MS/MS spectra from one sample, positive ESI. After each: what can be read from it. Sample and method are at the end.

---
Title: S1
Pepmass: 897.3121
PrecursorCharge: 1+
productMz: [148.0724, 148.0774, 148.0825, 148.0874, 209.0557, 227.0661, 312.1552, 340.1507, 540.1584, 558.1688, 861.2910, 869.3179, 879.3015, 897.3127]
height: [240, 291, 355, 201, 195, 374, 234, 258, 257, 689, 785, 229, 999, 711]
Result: Neutral losses: H2O to 879.3015, 2 H2O to 861.2910. No formula scored well. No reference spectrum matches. It comes off at 9.2 min.

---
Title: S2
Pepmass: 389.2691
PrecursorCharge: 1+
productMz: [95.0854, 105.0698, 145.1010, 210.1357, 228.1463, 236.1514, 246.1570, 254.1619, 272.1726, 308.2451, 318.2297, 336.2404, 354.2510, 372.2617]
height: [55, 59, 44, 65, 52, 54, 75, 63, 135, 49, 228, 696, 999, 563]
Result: Fragment formulas: 145.1010 C11H13+, 105.0698 C8H9+, 95.0854 C7H11+. Ion formula C24H37O4+; adduct and structure open. Some main peaks are unassigned, so the spectrum may be mixed. It comes off at 12.5 min.

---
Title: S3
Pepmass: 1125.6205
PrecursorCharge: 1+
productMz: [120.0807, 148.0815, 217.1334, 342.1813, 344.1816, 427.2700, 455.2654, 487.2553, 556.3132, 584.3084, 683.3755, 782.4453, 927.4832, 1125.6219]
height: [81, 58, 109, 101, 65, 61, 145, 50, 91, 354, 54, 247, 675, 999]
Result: Small ions: 120.0807 C8H10N+. No formula scored well. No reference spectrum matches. It comes off at 8.7 min.

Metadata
Sample origin: Escherichia coli
Mass spectrometer: Orbitrap Fusion Lumos
Preparation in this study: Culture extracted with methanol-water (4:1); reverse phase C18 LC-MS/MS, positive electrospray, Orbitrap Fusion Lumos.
Study design: Escherichia coli BL21(DE3) expressing a Bifidobacterium bile salt hydrolase is grown overnight with bile acids. Two sets were tested: unconjugated cholic and deoxycholic acid (CD) and conjugated taurocholic and glycocholic acid (TG). Untreated cultures and medium-only controls are included.
Strain: BL21(DE3)
Bile acid set: unconjugated (CD)
Genotype: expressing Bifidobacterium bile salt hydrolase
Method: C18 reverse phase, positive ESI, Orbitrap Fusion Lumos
Material: bacterial culture
Extract: methanol-water (4:1)
Treatment: cholic acid and deoxycholic acid
Data set: Bile salt hydrolase (BSH) recombinant Escherichia coli treated with Cholic acid / Deoxycholic acid, and Taurocholic acid / Glyocholic acid
Repository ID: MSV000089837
